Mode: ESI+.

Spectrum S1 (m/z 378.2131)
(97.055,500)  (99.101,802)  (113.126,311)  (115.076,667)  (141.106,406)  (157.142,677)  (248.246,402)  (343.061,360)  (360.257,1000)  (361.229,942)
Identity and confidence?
Best ion formula, uncertain: C17H32NO8+. This scan alone may not settle the call. Much of the strong signal is not assigned to this ion. It comes off at 276 s.

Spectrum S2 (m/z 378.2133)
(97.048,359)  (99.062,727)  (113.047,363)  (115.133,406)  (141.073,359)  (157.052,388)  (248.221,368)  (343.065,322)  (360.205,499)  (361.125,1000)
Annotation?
Best ion formula, uncertain: C17H32NO8+. This scan alone may not settle the call. Much of the strong signal is not assigned to this ion. It comes off at 246 s.

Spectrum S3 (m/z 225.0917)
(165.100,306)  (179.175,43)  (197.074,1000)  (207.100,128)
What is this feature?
Best ion formula, uncertain: C15H13O2+. This scan alone may not settle the call. Much of the strong signal is not assigned to this ion. It comes off at 262 s.

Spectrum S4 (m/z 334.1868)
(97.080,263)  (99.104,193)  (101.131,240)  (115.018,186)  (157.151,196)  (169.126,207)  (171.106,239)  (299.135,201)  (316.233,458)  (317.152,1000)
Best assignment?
The ion is C15H28NO7+. This scan alone may not settle the call. Much of the strong signal is not assigned to this ion. It comes off at 278 s.

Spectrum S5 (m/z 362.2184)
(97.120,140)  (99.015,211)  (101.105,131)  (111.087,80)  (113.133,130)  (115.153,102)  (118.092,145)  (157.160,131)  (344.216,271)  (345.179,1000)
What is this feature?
The ion is C17H32NO7+. This scan alone may not settle the call. It comes off at 247 s.

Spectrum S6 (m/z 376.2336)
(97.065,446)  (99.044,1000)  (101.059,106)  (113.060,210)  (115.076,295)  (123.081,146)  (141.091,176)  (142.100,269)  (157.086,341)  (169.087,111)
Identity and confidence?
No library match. Ranked ion formulas (unconfirmed): C18H34NO7+ (score 0.87, explains 97%). If C18H34NO7+: fragments: 169.087 C9H13O3+, 157.086 C8H13O3+, 141.091 C8H13O2+, 123.081 C8H11O+, 115.076 C6H11O2+, 113.060 C6H9O2+, 101.059 C5H9O2+, 99.044 C5H7O2+, 97.065 C6H9O+. It comes off at 238 s.

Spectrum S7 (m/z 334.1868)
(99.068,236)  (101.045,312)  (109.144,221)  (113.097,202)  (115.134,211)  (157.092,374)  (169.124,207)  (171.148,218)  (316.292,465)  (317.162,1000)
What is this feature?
Best ion formula, uncertain: C15H28NO7+. This scan alone may not settle the call. It comes off at 268 s.

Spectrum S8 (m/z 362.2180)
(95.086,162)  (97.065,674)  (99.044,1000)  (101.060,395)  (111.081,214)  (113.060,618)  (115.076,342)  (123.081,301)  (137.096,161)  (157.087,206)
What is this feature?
Likely formula C17H28O7 ([M+NH4]+, ion C17H32NO7+). Confidence 0.79. It comes off at 236 s.
Fragment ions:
- 95.086 = C7H11+
- 97.065 = C6H9O+
- 99.044 = C5H7O2+
- 101.060 = C5H9O2+
- 111.081 = C7H11O+
- 113.060 = C6H9O2+
- 115.076 = C6H11O2+
- 123.081 = C8H11O+
- 137.096 = C9H13O+
- 157.087 = C8H13O3+

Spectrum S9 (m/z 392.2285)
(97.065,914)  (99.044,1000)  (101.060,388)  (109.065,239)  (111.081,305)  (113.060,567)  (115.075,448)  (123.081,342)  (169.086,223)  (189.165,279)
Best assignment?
Best ion formula, uncertain: C18H34NO8+. Confidence 0.64. It comes off at 242 s.
Fragment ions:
- 97.065 = C6H9O+
- 99.044 = C5H7O2+
- 101.060 = C5H9O2+
- 109.065 = C7H9O+
- 111.081 = C7H11O+
- 113.060 = C6H9O2+
- 115.075 = C6H11O2+
- 123.081 = C8H11O+
- 169.086 = C9H13O3+
- 189.165 = C14H21+

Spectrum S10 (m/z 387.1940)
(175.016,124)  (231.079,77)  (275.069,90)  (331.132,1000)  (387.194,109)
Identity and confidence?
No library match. Ranked ion formulas (unconfirmed): C19H32O6P+ (score 0.51, explains 100%). The first would be C19H31O6P as [M+H]+. If C19H32O6P+: fragments: 331.132 C15H24O6P+, 275.069 C11H16O6P+, 231.079 C10H16O4P+, 175.016 C6H8O4P+. Losses from the precursor: C4H8 to 331.132. It comes off at 263 s.

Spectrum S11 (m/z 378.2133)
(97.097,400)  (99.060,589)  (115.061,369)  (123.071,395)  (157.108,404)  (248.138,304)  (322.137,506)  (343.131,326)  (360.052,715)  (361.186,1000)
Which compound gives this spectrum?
Best ion formula, uncertain: C17H32NO8+. This scan alone may not settle the call. Much of the strong signal is not assigned to this ion. It comes off at 267 s.

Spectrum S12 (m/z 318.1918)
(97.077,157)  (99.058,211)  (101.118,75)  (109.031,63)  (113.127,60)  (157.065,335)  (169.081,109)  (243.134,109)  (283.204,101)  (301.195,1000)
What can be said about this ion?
The ion is C15H28NO6+. This scan alone may not settle the call. Much of the strong signal is not assigned to this ion. It comes off at 248 s.

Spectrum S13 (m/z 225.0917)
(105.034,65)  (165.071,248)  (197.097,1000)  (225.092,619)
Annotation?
Tentatively methyl 2-hydroxy-2,2-diphenylacetate, COC(=O)C(O)(c1ccccc1)c1ccccc1 (C15H14O3, [M+H-H2O]+). Confidence 0.69. It comes off at 262 s.
Possible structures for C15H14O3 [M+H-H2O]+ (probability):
- 69% methyl 2-hydroxy-2,2-diphenylacetate, COC(=O)C(O)(c1ccccc1)c1ccccc1
- 31% something else
Fragment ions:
- 105.034 = C7H5O+ (C8H8O lost)
- 165.071 = C13H9+ (C2H4O2 lost)
- 197.097 = C14H13O+ (CO lost)
- 225.092 = C15H13O2+ precursor

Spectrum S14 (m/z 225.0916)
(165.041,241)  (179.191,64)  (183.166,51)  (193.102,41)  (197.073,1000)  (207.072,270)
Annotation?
The ion is C15H13O2+. This scan alone may not settle the call. Much of the strong signal is not assigned to this ion. It comes off at 269 s.

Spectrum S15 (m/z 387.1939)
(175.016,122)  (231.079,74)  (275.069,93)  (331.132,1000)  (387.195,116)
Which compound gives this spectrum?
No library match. Ranked ion formulas (unconfirmed): C19H32O6P+ (score 0.56, explains 100%); C24H28NaO3+ (score 0.09, explains 100%). The first would be C19H31O6P as [M+H]+. If C19H32O6P+: main product ions: 331.132 C15H24O6P+, 275.069 C11H16O6P+, 231.079 C10H16O4P+, 175.016 C6H8O4P+. Losses from the precursor: C4H8 to 331.132. It comes off at 255 s.

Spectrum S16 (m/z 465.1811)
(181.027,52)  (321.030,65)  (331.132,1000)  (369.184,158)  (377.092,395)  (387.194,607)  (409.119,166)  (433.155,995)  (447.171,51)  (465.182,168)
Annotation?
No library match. Ranked ion formulas (unconfirmed): C20H35O8P2+ (score 0.62, explains 100%). The first would be C20H34O8P2 as [M+H]+. If C20H35O8P2+: fragments: 447.171 C20H33O7P2+, 433.155 C19H31O7P2+, 409.119 C16H27O8P2+, 377.092 C15H23O7P2+, 369.184 C19H30O5P+, 321.030 C11H15O7P2+, 181.027 C5H10O5P+. Losses from the precursor: CH4O to 433.155, C4H8 to 409.119. It comes off at 271 s.

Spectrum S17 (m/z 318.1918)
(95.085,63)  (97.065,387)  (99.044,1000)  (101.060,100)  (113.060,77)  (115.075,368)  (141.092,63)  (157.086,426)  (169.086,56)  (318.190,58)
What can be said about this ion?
Likely formula C15H24O6 ([M+NH4]+, ion C15H28NO6+). Confidence 0.87. It comes off at 258 s.
Possible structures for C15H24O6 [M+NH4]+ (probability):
- 11% CC=COC1C(C2COC(C)(C)O2)OC2OC(C)(C)OC21
- 89% something else
Fragment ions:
- 95.085 = C7H11+
- 97.065 = C6H9O+
- 99.044 = C5H7O2+
- 101.060 = C5H9O2+
- 113.060 = C6H9O2+
- 115.075 = C6H11O2+
- 141.092 = C8H13O2+ (C7H15NO4 lost)
- 157.086 = C8H13O3+ (C7H15NO3 lost)
- 169.086 = C9H13O3+ (C6H15NO3 lost)
- 318.190 = C15H28NO6+ precursor

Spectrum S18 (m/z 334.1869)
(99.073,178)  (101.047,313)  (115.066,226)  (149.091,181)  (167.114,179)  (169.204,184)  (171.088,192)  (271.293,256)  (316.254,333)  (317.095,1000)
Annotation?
The ion is C15H28NO7+. This scan alone may not settle the call. Much of the strong signal is not assigned to this ion. It comes off at 246 s.

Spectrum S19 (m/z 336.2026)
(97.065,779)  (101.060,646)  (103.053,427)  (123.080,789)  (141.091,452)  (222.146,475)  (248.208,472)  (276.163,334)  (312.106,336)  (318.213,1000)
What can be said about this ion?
Best ion formula, uncertain: C15H30NO7+. This ion alone may not settle the call. It comes off at 232 s.

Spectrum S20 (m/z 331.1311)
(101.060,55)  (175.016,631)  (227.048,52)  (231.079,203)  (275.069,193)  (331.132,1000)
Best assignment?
Best ion formula, uncertain: C15H24O6P+. Confidence 0.50. It comes off at 276 s.
Possible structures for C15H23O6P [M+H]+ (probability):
- 15% CCCCOP(=O)(OCC1(CO)COC1)Oc1ccccc1 (in silico)
- 85% something else
Fragment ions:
- 101.060 = C5H9O2+
- 175.016 = C6H8O4P+ (C9H16O2 lost)
- 227.048 = C10H12O4P+ (C5H12O2 lost)
- 231.079 = C10H16O4P+ (C5H8O2 lost)
- 275.069 = C11H16O6P+ (C4H8 lost)
- 331.132 = C15H24O6P+ precursor

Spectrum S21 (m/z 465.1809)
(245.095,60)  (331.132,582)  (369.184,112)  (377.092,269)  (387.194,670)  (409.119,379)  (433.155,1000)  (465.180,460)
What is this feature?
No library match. Ranked ion formulas (unconfirmed): C20H35O8P2+ (score 0.68, explains 100%). The first would be C20H34O8P2 as [M+H]+. If C20H35O8P2+: assigned ions: 433.155 C19H31O7P2+, 409.119 C16H27O8P2+, 377.092 C15H23O7P2+, 369.184 C19H30O5P+, 245.095 C11H18O4P+. Losses from the precursor: CH4O to 433.155, C4H8 to 409.119. It comes off at 244 s.

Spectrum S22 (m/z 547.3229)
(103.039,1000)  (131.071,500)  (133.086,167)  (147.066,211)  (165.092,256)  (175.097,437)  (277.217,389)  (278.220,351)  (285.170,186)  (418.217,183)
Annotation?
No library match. Ranked ion formulas (unconfirmed): C26H47N2O10+ (score 0.40, explains 84%). Low-mass fragments fit 147.066 C6H11O4+, 133.086 C6H13O3+, 131.071 C6H11O3+, 103.039 C4H7O3+. It comes off at 243 s.

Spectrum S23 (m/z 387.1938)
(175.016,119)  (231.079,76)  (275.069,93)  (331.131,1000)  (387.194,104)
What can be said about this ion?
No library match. Ranked ion formulas (unconfirmed): C19H32O6P+ (score 0.55, explains 100%); C24H28NaO3+ (score 0.09, explains 100%). The first would be C19H31O6P as [M+H]+. If C19H32O6P+: fragments: 331.131 C15H24O6P+, 275.069 C11H16O6P+, 231.079 C10H16O4P+, 175.016 C6H8O4P+. Losses from the precursor: C4H8 to 331.131. It comes off at 272 s.

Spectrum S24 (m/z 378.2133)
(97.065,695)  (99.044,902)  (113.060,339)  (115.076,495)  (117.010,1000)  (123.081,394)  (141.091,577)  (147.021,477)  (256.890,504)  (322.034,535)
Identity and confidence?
Best ion formula, uncertain: C17H32NO8+. This scan alone may not settle the call. It comes off at 266 s.

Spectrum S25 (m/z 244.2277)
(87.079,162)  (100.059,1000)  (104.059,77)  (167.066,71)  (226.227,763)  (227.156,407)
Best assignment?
Best ion formula, uncertain: C14H30NO2+. Much of the strong signal is not assigned to this ion. It comes off at 242 s.

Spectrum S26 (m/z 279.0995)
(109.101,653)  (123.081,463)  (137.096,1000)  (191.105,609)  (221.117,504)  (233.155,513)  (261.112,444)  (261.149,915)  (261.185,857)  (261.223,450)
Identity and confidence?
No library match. No formula scored well. Low-mass fragments fit 137.096 C9H13O+, 123.081 C8H11O+, 109.101 C8H13+. It comes off at 267 s.

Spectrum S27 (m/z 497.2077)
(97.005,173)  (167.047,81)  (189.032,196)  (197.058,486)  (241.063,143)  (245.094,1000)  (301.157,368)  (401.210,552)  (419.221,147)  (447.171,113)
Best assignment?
Best ion formula, uncertain: C21H39O9P2+. Confidence 0.51. It comes off at 260 s.
Fragment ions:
- 97.005 = CH6O3P+
- 167.047 = C5H12O4P+
- 189.032 = C7H10O4P+
- 197.058 = C6H14O5P+
- 241.063 = C11H14O4P+
- 245.094 = C11H18O4P+
- 301.157 = C15H26O4P+ (C6H13O5P lost)
- 401.210 = C20H34O6P+ (CH5O3P lost)
- 447.171 = C20H33O7P2+ (CH6O2 lost)

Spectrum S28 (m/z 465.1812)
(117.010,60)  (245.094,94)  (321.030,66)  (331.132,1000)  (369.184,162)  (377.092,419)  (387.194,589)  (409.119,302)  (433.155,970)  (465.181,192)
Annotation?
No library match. Ranked ion formulas (unconfirmed): C20H35O8P2+ (score 0.60, explains 100%). The first would be C20H34O8P2 as [M+H]+. If C20H35O8P2+: fragment formulas: 433.155 C19H31O7P2+, 409.119 C16H27O8P2+, 377.092 C15H23O7P2+, 369.184 C19H30O5P+, 321.030 C11H15O7P2+, 245.094 C11H18O4P+. Losses from the precursor: CH4O to 433.155, C4H8 to 409.119. It comes off at 263 s.

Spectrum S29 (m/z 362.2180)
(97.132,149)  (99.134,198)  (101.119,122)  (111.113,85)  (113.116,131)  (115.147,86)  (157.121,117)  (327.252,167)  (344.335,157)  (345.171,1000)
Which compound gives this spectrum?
The ion is C17H32NO7+. This scan alone may not settle the call. Much of the strong signal is not assigned to this ion. It comes off at 236 s.

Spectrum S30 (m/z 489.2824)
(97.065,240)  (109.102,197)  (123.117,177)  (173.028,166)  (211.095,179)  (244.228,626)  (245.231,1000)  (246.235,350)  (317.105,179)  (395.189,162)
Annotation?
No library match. No formula scored well. Low-mass fragments fit 123.117 C9H15+, 109.102 C8H13+, 97.065 C6H9O+. It comes off at 239 s.

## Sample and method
Organism: Homo sapiens
Instrument: LTQ Velos ETD
Study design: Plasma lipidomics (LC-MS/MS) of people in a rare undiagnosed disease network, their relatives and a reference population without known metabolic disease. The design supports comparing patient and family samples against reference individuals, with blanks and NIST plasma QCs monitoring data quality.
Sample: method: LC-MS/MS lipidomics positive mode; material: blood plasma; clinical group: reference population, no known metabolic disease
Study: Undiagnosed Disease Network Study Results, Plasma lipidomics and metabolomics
